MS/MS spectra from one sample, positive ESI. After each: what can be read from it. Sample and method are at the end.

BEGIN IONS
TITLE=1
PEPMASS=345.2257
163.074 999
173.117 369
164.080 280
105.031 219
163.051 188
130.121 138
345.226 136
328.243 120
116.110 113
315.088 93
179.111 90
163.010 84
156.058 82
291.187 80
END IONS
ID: Ion formula C18H33O6+; adduct and structure open. A better scan would help confirm this. RT 204 s.
Peaks:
- 163.074 C10H11O2+
- 173.117 C9H17O3+
- 345.226 C18H33O6+ precursor

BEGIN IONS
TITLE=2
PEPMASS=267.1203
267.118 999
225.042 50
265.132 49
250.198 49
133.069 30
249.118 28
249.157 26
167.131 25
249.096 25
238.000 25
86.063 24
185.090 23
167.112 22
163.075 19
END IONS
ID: Best ion formula, uncertain: C12H20NaO5+. This ion alone may not settle the call. RT 207 s.

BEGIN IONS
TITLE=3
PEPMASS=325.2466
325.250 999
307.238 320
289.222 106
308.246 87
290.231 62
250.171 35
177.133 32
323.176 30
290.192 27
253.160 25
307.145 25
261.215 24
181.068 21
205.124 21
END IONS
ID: Best ion formula, uncertain: C18H33N2O3+. RT 213 s.
Peaks:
- 261.215 C13H29N2O3+ (loss of C5H4)
- 307.238 C18H31N2O2+ (loss of H2O)
- 325.250 C18H33N2O3+ precursor

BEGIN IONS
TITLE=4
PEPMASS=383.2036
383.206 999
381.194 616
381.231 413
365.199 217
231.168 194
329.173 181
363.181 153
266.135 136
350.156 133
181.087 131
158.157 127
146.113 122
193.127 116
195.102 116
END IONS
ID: Precursor loses 3 H2O to 329.173. RT 220 s.

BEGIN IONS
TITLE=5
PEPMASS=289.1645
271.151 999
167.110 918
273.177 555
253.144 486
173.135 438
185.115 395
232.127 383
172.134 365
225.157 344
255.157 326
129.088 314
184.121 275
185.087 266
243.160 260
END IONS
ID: Precursor loses 2 H2O to 253.144, CH2O2 to 243.160. RT 222 s.

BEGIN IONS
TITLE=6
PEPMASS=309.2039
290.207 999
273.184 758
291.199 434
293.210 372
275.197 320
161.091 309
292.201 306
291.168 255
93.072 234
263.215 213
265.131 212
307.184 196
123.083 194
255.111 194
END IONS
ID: Ion formula C18H29O4+; adduct and structure open. A better scan would help confirm this. RT 222 s.

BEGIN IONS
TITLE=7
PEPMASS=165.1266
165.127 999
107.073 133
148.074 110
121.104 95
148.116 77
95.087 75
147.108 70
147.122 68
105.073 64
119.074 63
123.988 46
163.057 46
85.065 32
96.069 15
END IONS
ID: Best ion formula, uncertain: C11H17O+. A better scan would help confirm this. RT 225 s.

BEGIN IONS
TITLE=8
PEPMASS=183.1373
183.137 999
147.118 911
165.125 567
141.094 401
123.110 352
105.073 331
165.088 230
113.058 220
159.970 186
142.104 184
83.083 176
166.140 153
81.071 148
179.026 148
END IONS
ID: Ion C11H19O2+, likely [M+H]+ of C11H18O2; structure open. RT 225 s.

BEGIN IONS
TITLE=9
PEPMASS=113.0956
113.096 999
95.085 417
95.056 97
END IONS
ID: Ion C7H13O+, likely [M+H]+ of C7H12O; structure open. A better scan would help confirm this. RT 229 s.
Peaks:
- 95.085 C7H11+ (loss of H2O)
- 113.096 C7H13O+ precursor
Structure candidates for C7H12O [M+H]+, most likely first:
- 12% 2-methylcyclohexanone, CC1CCCCC1=O
- 88% none of these

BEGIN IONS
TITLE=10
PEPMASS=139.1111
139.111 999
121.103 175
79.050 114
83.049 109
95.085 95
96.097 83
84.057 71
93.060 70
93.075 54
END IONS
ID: Ion C9H15O+, likely [M+H]+ of C9H14O; structure open. RT 259 s.

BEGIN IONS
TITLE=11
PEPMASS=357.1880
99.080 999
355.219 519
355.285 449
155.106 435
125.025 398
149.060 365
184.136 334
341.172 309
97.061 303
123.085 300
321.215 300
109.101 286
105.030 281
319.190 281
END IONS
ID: Precursor loses HCl to 321.215. RT 269 s.

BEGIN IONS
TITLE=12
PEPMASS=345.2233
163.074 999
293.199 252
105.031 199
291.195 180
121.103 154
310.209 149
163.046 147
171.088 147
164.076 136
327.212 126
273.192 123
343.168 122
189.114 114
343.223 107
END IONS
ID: Precursor loses H2O to 327.212, 3 H2O to 291.195. RT 270 s.

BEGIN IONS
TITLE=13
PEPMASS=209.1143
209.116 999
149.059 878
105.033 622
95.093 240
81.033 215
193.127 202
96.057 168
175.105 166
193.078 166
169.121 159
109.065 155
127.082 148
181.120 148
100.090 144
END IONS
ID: Best ion formula, uncertain: C12H17O3+. This spectrum alone may not be enough to confirm it. RT 274 s.

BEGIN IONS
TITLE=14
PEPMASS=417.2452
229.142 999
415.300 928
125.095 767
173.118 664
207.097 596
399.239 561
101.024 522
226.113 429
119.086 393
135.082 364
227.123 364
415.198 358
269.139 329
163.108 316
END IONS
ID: Best ion formula, uncertain: C21H37O8+. A better scan would help confirm this. Some main peaks are unassigned, so the spectrum may be mixed. RT 299 s.

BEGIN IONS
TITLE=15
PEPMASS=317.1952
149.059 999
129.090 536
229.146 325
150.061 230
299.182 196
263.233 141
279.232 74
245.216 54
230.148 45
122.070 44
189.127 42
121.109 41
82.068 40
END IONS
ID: Ranked ion formulas (unconfirmed): C17H25N4O2+ (score 0.15, explains 54%). RT 301 s.

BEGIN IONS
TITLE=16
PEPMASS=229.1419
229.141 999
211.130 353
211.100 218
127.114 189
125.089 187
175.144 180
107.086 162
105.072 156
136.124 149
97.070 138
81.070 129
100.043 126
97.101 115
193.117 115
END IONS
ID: Best ion formula, uncertain: C12H21O4+. This spectrum alone may not be enough to confirm it. RT 301 s.

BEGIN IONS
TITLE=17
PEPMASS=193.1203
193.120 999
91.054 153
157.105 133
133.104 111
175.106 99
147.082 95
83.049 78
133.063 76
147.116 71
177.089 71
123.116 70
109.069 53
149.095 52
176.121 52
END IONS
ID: Best ion formula, uncertain: C12H17O2+. RT 302 s.

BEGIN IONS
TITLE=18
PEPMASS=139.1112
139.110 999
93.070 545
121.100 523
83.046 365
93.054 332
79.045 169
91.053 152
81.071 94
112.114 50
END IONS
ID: Precursor loses H2O to 121.100, C2H6O to 93.070. Fragments with one fitting formula: 81.071 C6H9+. RT 303 s.

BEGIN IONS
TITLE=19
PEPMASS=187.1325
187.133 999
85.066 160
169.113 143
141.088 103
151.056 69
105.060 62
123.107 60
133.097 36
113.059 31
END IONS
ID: Best ion formula, uncertain: C10H19O3+. This ion alone may not settle the call. RT 338 s.

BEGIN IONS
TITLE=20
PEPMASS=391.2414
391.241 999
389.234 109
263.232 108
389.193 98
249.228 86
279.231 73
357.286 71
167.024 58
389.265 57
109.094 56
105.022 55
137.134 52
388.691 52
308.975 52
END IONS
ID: Best ion formula, uncertain: C21H36NaO5+. This ion alone may not settle the call. RT 347 s.

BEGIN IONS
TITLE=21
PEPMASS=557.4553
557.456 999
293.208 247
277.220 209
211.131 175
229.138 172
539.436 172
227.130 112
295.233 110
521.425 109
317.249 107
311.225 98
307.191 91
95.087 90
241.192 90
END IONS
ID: Best ion formula, uncertain: C36H61O4+. A better scan would help confirm this. RT 356 s.

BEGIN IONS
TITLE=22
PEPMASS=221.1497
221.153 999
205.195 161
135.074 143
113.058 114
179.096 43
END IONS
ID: Ion formula C12H22NaO2+; adduct and structure open. This ion alone may not settle the call. RT 356 s.

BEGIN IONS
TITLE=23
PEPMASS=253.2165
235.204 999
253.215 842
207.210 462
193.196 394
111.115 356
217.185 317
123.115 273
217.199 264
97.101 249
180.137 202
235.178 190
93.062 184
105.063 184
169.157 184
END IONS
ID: Ion formula C16H29O2+; adduct and structure open. Some main peaks are unassigned, so the spectrum may be mixed. RT 370 s.

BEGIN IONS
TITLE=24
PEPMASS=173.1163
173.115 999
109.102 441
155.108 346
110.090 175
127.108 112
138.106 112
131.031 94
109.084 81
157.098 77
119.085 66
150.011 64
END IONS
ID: Ion C9H17O3+, likely [M+H]+ of C9H16O3; structure open. RT 378 s.
Peaks:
- 109.102 C8H13+ (loss of CH2O2 + H2O)
- 119.085 C9H11+ (loss of 3 H2O)
- 155.108 C9H15O2+ (loss of H2O)
- 173.115 C9H17O3+ precursor
Structure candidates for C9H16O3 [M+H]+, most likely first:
- 8% 4-oxononanoic acid, CCCCCC(=O)CCC(=O)O
- 5% 4-hydroxy-3,5-dimethylcyclohexane-1-carboxylic acid, CC1CC(C(=O)O)CC(C)C1O
- 5% 3-hydroxy-3-(3-methylbutyl)oxolan-2-one, CC(C)CCC1(O)CCOC1=O
- 4% 3,3-diethyl-5-hydroxyoxan-2-one, CCC1(CC)CC(O)COC1=O
- 78% none of these

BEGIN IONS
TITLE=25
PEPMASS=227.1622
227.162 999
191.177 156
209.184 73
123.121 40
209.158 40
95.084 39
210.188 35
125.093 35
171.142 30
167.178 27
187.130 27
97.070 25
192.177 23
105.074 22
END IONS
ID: Best ion formula, uncertain: C13H23O3+. A better scan would help confirm this. RT 387 s.

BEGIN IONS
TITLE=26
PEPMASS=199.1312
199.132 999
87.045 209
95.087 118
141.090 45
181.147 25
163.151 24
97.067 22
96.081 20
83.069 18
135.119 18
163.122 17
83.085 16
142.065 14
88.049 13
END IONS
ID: Best ion formula, uncertain: C11H19O3+. RT 389 s.
Peaks:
- 83.085 C6H11+
- 87.045 C4H7O2+
- 95.087 C7H11+
- 141.090 C8H13O2+ (loss of C3H6O)
- 199.132 C11H19O3+ precursor

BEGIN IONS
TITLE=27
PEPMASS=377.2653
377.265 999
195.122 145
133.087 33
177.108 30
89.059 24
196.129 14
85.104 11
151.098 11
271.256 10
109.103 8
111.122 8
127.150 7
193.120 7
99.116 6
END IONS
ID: Fragments with one fitting formula: 109.103 C8H13+, 89.059 C4H9O2+. RT 398 s.

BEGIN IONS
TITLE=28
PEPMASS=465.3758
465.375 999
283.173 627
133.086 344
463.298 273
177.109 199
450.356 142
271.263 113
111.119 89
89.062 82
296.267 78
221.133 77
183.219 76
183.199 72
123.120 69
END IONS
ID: Ion C25H53O7+, likely [M+H]+ of C25H52O7; structure open. A better scan would help confirm this. RT 400 s.
Peaks:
- 111.119 C8H15+
- 271.263 C17H35O2+
- 283.173 C12H27O7+
- 465.375 C25H53O7+ precursor
Structure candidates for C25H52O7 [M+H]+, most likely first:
- 22% CCCCCCCCCCCCCOCCOCCOCCOCCOCCOCCO
- 6% CCCCCCCCOCCOCCOCCOCCOCCOCCOCCCCC
- 6% CCCCCCCOCCOCCOCCOCCOCCOCCOCCCCCC
- 3% CCCCCCCC(CCCCC)OCCOCCOCCOCCOCCOCCO
- 63% none of these

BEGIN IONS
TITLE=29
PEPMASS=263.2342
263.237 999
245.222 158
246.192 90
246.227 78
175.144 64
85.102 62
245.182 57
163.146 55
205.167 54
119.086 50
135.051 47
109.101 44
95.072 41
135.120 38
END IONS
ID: Ion formula C18H31O+; adduct and structure open. A better scan would help confirm this. RT 407 s.

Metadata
Species: Homo sapiens
MS platform: maXis
Study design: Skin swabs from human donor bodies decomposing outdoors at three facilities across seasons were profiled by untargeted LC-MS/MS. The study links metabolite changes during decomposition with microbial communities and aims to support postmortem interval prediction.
Sample metadata: clinical group: deceased; extract: 80% methanol; material: skin swab; treatment: decomposition of donor body outdoors; method: reverse phase C18, positive ESI, maXis II
Project: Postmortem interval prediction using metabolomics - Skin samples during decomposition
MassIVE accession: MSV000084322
